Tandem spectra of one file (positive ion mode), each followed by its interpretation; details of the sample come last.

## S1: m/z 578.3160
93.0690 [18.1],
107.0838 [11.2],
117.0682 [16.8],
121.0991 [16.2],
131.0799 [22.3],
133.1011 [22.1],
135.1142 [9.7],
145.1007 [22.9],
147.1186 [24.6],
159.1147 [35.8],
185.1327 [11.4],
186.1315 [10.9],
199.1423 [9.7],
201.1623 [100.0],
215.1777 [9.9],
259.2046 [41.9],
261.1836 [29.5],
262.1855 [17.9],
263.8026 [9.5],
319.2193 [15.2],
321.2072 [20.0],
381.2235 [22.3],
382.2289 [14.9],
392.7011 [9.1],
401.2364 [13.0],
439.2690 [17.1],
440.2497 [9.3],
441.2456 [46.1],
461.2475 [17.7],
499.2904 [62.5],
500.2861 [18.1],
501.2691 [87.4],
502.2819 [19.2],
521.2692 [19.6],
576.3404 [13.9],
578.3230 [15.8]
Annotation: Tentative composition C27H48NO12+. A better scan would help confirm this. RT = 333 s.
Peak formulas, by exact mass: 93.0690 C7H9+; 107.0838 C8H11+; 117.0682 C9H9+; 121.0991 C9H13+; 133.1011 C10H13+; 135.1142 C10H15+; 145.1007 C11H13+; 159.1147 C12H15+; 185.1327 C14H17+; 201.1623 C15H21+; 215.1777 C16H23+; 259.2046 C18H27O+; 261.1836 C17H25O2+; 381.2235 C21H33O6+; 401.2364 C17H37O10+; 439.2690 C24H39O7+; 440.2497 C19H38NO10+; 441.2456 C23H37O8+; 461.2475 C26H37O7+; 499.2904 C26H43O9+ (CH5NO3 lost); 500.2861 C25H42NO9+ (C2H6O3 lost); 501.2691 C25H41O10+ (C2H7NO2 lost); 502.2819 C21H44NO12+ (C6H4 lost)
Ranked candidates for C27H44O12 [M+NH4]+: CC(C)C1CCC(COC2OC(CO)C(O)C(O)C2O)=C2CCC(COC3OC(CO)C(O)C(O)C3O)=CC21 (0.07); CC1=CC2C(=C(COC3OC(CO)C(O)C(O)C3O)CCC2C(C)COC2OC(CO)C(O)C(O)C2O)CC1 (0.05); not listed (0.88)

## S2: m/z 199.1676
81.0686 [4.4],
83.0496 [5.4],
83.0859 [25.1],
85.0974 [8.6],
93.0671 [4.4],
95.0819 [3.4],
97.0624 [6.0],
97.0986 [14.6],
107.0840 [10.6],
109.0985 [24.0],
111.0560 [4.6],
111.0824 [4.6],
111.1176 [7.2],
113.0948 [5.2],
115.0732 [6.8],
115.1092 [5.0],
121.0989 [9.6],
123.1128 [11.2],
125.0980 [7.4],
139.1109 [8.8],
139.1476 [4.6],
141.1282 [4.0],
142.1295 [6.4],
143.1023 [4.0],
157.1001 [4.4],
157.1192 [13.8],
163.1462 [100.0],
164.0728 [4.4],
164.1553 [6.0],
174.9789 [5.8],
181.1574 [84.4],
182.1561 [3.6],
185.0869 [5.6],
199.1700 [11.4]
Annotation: Likely gamma-Dodecalactone, CCCCCCCCC1CCC(=O)O1 or a close isomer (C12H22O2, [M+H]+). Class: Lactones. RT = 358 s.
Peak formulas, by exact mass: 81.0686 C6H9+; 83.0496 C5H7O+; 83.0859 C6H11+; 97.0624 C6H9O+; 97.0986 C7H13+; 107.0840 C8H11+ (C4H12O2 lost); 109.0985 C8H13+ (C4H10O2 lost); 113.0948 C7H13O+ (C5H10O lost); 115.0732 C6H11O2+ (C6H12 lost); 115.1092 C7H15O+ (C5H8O lost); 121.0989 C9H13+ (C3H10O2 lost); 139.1109 C9H15O+ (C3H8O lost); 139.1476 C10H19+ (C2H4O2 lost); 157.1192 C9H17O2+ (C3H6 lost); 163.1462 C12H19+ (2 H2O lost); 181.1574 C12H21O+ (H2O lost)
Ranked candidates for C12H22O2 [M+H]+: 5-Dodecanolide, CCCCCCCC1CCCC(=O)O1 (0.30); gamma-Dodecalactone, CCCCCCCCC1CCC(=O)O1 (0.09); 7-Hexyloxepan-2-one, CCCCCCC1CCCCC(=O)O1 (0.09); not listed (0.52)

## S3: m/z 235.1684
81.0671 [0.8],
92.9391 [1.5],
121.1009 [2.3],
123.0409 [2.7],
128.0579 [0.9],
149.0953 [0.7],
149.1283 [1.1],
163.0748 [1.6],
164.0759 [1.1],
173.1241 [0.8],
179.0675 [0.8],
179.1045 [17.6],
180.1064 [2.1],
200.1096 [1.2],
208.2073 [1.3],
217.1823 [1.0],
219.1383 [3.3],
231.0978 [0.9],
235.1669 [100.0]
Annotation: [M+H]+ of C15H22O2, probably 3,5-Ditert-butyl-4-hydroxybenzaldehyde, CC(C)(C)c1cc(C=O)cc(C(C)(C)C)c1O. A better scan would help confirm this. RT = 357 s.
Peak formulas, by exact mass: 121.1009 C9H13+; 149.0953 C10H13O+ (C5H10O lost); 163.0748 C10H11O2+ (C5H12 lost); 179.1045 C11H15O2+ (C4H8 lost); 219.1383 C14H19O2+ (CH4 lost); 235.1669 C15H23O2+ precursor
Ranked candidates for C15H22O2 [M+H]+: 3,5-Ditert-butyl-4-hydroxybenzaldehyde, CC(C)(C)c1cc(C=O)cc(C(C)(C)C)c1O (0.74); 3,5-Di-tert-butylsalicylaldehyde, CC(C)(C)c1cc(C=O)c(O)c(C(C)(C)C)c1 (0.11); not listed (0.15)

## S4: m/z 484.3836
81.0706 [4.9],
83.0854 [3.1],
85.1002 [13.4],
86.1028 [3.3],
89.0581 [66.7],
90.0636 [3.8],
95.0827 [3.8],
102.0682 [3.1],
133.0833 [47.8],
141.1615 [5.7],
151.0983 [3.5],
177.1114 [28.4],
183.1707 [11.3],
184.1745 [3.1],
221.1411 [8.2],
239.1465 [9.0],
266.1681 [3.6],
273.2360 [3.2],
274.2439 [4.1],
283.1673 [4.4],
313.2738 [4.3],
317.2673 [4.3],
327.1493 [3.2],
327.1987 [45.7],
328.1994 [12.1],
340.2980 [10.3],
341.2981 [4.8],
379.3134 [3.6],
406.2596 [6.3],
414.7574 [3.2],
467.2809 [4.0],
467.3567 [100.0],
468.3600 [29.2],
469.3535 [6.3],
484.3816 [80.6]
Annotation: [M+NH4]+ of C24H50O8; a weak lead is CCCCCCCCCCOCCOCCOCCOCCOCCOCCOCCO or something close to it. Class: Organooxygen compounds. RT = 356 s.
Peak formulas, by exact mass: 81.0706 C6H9+; 85.1002 C6H13+; 89.0581 C4H9O2+; 133.0833 C6H13O3+; 141.1615 C10H21+; 177.1114 C8H17O4+; 183.1707 C12H23O+; 239.1465 C10H23O6+; 327.1987 C14H31O8+; 341.2981 C21H41O3+; 467.3567 C24H51O8+ (NH3 lost); 484.3816 C24H54NO8+ precursor
Ranked candidates for C24H50O8 [M+NH4]+: CCCCCCCCCCOCCOCCOCCOCCOCCOCCOCCO (0.56); CC(C)CCCCCCCOCCOCCOCCOCCOCCOCCOCCO (0.06); not listed (0.38)

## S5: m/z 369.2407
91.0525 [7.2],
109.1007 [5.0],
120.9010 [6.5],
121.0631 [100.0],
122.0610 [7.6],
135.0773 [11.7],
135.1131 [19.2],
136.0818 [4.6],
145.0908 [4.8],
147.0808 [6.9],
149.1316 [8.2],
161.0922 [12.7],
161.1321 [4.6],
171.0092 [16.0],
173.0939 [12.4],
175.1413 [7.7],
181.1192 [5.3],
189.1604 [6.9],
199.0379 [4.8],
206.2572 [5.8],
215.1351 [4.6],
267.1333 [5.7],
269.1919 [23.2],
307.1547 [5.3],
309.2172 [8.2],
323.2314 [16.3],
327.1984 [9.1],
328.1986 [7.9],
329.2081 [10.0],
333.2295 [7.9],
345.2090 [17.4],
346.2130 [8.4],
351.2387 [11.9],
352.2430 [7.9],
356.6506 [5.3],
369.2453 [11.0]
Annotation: C24H33O3+; most likely C24H32O3 as [M+H]+. No structure assigned. RT = 334 s.
Peak formulas, by exact mass: 91.0525 C7H7+; 109.1007 C8H13+; 121.0631 C8H9O+; 147.0808 C10H11O+; 149.1316 C11H17+; 161.1321 C12H17+; 173.0939 C12H13O+; 181.1192 C11H17O2+; 189.1604 C14H21+; 199.0379 C12H7O3+; 267.1333 C18H19O2+; 309.2172 C22H29O+ (C2H4O2 lost); 323.2314 C23H31O+ (CH2O2 lost); 329.2081 C21H29O3+ (C3H4 lost)
Ranked candidates for C24H32O3 [M+H]+: CCC=CCOC1CC2C(CCC3(C)C(=O)CCC23)C2(C)C=CC(=O)C=C12 (0.13); CC12C=CC(=O)C=C1CCC1C2CCC2(C)C(OC3=CCCC3O)CCC12 (in silico) (0.08); CC(C=CC(=O)O)C1CCC2C3CCC4=CC(=O)C=CC4(C)C3CCC12C (0.04); not listed (0.75)

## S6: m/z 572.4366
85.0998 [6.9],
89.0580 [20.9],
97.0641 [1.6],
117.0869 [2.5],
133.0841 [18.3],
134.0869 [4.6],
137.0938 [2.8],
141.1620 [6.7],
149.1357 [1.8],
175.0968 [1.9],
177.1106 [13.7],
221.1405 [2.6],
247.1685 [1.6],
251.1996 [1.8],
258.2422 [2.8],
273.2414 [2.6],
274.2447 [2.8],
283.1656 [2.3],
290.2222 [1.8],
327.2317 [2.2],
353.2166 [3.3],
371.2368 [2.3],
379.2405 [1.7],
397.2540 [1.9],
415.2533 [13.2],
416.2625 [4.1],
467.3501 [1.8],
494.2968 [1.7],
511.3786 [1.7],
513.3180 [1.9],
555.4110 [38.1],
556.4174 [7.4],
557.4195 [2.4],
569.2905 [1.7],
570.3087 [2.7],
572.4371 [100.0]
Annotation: C28H62NO10+; most likely C28H58O10 as [M+NH4]+. No structure assigned. Class: Organooxygen compounds. A better scan would help confirm this. RT = 355 s.
Peak formulas, by exact mass: 85.0998 C6H13+; 89.0580 C4H9O2+; 97.0641 C6H9O+; 133.0841 C6H13O3+; 137.0938 C9H13O+; 141.1620 C10H21+; 177.1106 C8H17O4+; 247.1685 C16H23O2+; 251.1996 C16H27O2+; 258.2422 C15H32NO2+; 273.2414 C16H33O3+; 283.1656 C19H23O2+; 415.2533 C18H39O10+; 467.3501 C24H51O8+; 511.3786 C26H55O9+ (C2H7NO lost); 555.4110 C28H59O10+ (NH3 lost); 572.4371 C28H62NO10+ precursor
Ranked candidates for C28H58O10 [M+NH4]+: CCCCCCCCCCOCCOCCOCCOCCOCCOCCOCCOCCOCCO (0.39); CC(C)CCCCCCCOCCOCCOCCOCCOCCOCCOCCOCCOCCO (0.03); not listed (0.58)

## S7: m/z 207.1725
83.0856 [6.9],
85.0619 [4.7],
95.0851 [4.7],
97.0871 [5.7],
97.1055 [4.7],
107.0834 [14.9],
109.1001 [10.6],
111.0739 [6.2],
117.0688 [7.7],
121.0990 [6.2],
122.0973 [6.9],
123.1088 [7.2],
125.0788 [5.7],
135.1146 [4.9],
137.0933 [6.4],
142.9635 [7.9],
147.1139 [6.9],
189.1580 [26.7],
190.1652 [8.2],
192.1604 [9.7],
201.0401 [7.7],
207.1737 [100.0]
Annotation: Tentative composition C14H23O+. RT = 336 s

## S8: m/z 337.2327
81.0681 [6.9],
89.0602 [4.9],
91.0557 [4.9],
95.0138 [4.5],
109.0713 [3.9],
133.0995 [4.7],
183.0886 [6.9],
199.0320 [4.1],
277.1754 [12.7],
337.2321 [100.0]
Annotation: Tentative composition C20H33O4+. A better scan would help confirm this. RT = 333 s.
Peak formulas, by exact mass: 81.0681 C6H9+; 133.0995 C10H13+; 277.1754 C17H25O3+ (C3H8O lost); 337.2321 C20H33O4+ precursor

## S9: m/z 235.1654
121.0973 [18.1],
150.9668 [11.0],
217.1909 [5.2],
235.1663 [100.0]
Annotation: Tentative composition C15H23O2+. A better scan would help confirm this. RT = 348 s

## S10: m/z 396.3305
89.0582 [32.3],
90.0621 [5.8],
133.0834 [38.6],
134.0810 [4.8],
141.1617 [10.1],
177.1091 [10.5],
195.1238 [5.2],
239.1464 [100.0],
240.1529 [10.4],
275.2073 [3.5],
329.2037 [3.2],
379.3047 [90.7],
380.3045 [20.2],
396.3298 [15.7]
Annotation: [M+NH4]+ of C20H42O6; a weak lead is 2-[2-[2-[2-(2-decoxyethoxy)ethoxy]ethoxy]ethoxy]ethanol, CCCCCCCCCCOCCOCCOCCOCCOCCO or something close to it. Class: Organooxygen compounds. RT = 355 s.
Peak formulas, by exact mass: 89.0582 C4H9O2+; 133.0834 C6H13O3+; 141.1617 C10H21+; 177.1091 C8H17O4+; 239.1464 C10H23O6+; 379.3047 C20H43O6+ (NH3 lost); 396.3298 C20H46NO6+ precursor
Ranked candidates for C20H42O6 [M+NH4]+: 2-[2-[2-[2-(2-decoxyethoxy)ethoxy]ethoxy]ethoxy]ethanol, CCCCCCCCCCOCCOCCOCCOCCOCCO (0.53); CCCCC(C)CCCCOCCOCCOCCOCCOCCO (0.06); CCCCCC(CCC)COCCOCCOCCOCCOCCO (0.04); not listed (0.37)

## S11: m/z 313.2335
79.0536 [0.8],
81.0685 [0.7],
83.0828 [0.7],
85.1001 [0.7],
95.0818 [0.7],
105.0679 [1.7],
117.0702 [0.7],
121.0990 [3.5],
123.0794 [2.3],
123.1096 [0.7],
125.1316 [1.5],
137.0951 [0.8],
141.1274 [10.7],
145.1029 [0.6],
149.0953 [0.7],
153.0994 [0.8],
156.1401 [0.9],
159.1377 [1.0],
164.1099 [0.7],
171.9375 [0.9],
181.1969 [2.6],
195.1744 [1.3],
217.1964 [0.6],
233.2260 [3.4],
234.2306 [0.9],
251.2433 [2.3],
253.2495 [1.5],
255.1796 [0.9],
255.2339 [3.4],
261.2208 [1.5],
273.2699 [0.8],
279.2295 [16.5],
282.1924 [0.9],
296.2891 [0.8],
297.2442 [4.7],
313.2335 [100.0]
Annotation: Tentative composition C18H33O4+. The call may need more than this one scan. RT = 354 s

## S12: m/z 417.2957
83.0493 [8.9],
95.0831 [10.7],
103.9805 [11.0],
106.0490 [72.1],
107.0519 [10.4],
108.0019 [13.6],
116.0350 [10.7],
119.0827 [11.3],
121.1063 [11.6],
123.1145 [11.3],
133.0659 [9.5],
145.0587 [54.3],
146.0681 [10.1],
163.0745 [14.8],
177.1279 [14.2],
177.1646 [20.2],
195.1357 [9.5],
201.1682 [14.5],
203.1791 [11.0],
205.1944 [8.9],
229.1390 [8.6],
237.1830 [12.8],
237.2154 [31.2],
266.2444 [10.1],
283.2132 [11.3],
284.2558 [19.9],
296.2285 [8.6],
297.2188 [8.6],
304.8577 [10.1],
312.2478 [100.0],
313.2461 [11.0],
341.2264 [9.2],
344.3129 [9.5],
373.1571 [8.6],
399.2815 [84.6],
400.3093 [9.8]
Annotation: Tentative composition C21H41N2O6+. A better scan would help confirm this. RT = 342 s.
Peak formulas, by exact mass: 83.0493 C5H7O+; 95.0831 C7H11+; 106.0490 C3H8NO3+; 119.0827 C9H11+; 123.1145 C9H15+; 145.0587 C5H9N2O3+; 163.0745 C10H11O2+; 195.1357 C12H19O2+; 203.1791 C15H23+; 205.1944 C15H25+; 229.1390 C12H21O4+; 237.1830 C15H25O2+; 266.2444 C17H32NO+; 283.2132 C19H27N2+; 284.2558 C17H34NO2+; 312.2478 C18H34NO3+; 313.2461 C17H33N2O3+; 341.2264 C19H33O5+ (C2H8N2O lost); 399.2815 C21H39N2O5+ (H2O lost)

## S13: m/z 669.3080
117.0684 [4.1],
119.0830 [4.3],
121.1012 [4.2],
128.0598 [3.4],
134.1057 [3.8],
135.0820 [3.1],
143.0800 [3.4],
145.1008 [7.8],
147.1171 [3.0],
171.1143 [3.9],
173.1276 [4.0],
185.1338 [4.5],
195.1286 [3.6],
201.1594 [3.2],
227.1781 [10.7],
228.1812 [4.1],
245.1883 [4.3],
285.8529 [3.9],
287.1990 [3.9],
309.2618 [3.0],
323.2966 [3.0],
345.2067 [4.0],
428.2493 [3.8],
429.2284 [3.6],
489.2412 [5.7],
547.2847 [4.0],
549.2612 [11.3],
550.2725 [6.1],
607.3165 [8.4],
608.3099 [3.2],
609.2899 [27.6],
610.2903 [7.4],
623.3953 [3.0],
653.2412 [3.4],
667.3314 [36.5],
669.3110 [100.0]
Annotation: Tentative composition C31H50NaO14+. RT = 347 s.
Peak formulas, by exact mass: 117.0684 C9H9+; 121.1012 C9H13+; 145.1008 C11H13+; 147.1171 C11H15+; 227.1781 C17H23+; 245.1883 C17H25O+; 287.1990 C19H27O2+; 429.2284 C18H37O11+; 489.2412 C25H38NaO8+; 609.2899 C31H45O12+ (H5NaO2 lost)

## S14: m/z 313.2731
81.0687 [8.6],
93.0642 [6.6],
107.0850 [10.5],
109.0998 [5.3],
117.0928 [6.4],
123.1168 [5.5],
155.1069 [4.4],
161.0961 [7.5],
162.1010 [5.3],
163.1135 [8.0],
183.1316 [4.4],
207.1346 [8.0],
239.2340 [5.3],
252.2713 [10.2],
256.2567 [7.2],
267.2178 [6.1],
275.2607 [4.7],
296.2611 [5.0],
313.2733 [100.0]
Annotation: Tentative composition C19H37O3+. A better scan would help confirm this. RT = 345 s

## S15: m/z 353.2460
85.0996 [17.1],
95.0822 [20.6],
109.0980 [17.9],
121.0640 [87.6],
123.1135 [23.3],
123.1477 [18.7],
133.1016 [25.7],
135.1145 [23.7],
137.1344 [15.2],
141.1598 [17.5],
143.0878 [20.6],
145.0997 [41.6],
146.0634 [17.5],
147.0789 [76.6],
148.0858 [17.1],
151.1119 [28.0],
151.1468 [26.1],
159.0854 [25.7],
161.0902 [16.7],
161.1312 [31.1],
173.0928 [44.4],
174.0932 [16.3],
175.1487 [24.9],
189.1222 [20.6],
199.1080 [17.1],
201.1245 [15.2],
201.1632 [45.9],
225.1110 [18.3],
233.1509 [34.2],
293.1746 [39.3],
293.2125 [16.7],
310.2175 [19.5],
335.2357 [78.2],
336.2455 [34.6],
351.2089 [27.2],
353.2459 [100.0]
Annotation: Tentative composition C24H33O2+. Class: Steroids and steroid derivatives. RT = 341 s.
Peak formulas, by exact mass: 85.0996 C6H13+; 121.0640 C8H9O+; 133.1016 C10H13+; 135.1145 C10H15+; 145.0997 C11H13+; 147.0789 C10H11O+; 151.1119 C10H15O+; 151.1468 C11H19+; 161.1312 C12H17+; 173.0928 C12H13O+; 199.1080 C14H15O+; 201.1245 C14H17O+; 201.1632 C15H21+; 233.1509 C15H21O2+; 335.2357 C24H31O+ (H2O lost); 353.2459 C24H33O2+ precursor
Ranked candidates for C24H32O2 [M+H]+: Quinbolone, CC12C=CC(=O)C=C1CCC1C2CCC2(C)C(OC3=CCCC3)CCC12 (0.25); CC12CCC3C(CCC4=CC(=O)C=CC43C)C1CCC1(CCCC1=O)C2 (0.06); not listed (0.69)

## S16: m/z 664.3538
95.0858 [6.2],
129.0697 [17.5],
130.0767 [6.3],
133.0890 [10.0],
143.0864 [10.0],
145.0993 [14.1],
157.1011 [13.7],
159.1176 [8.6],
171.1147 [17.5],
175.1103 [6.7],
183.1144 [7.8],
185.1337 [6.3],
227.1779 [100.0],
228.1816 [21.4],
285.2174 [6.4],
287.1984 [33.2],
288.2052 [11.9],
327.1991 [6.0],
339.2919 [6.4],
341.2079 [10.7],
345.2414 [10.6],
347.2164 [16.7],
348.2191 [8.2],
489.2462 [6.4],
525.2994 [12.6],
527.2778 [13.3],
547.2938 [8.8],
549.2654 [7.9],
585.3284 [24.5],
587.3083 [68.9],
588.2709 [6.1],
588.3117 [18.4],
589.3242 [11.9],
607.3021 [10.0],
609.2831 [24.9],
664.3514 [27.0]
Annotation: Tentative composition C31H54NO14+. This ion alone may not settle the call. RT = 349 s.
Peak formulas, by exact mass: 95.0858 C7H11+; 129.0697 C10H9+; 145.0993 C11H13+; 157.1011 C12H13+; 171.1147 C13H15+; 175.1103 C12H15O+; 183.1144 C14H15+; 227.1779 C17H23+; 285.2174 C20H29O+; 287.1984 C19H27O2+; 327.1991 C14H31O8+; 341.2079 C22H29O3+; 345.2414 C22H33O3+; 347.2164 C21H31O4+; 489.2462 C20H41O13+; 525.2994 C28H45O9+; 527.2778 C27H43O10+; 547.2938 C23H47O14+; 549.2654 C29H41O10+; 664.3514 C31H54NO14+ precursor

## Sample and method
Organism: Homo sapiens
Acquired on: maXis impact HD
Study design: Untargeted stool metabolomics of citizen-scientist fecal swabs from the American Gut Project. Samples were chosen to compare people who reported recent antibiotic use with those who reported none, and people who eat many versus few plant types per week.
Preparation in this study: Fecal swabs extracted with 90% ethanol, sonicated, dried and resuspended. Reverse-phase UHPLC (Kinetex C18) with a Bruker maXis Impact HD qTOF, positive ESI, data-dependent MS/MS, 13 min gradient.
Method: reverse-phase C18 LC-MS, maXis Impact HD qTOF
Extract: 90% ethanol-water
Material: stool (fecal swab)
Title: American Gut Phase 1 - Metabolomics
Tags: human, stool, fecal, metabolome
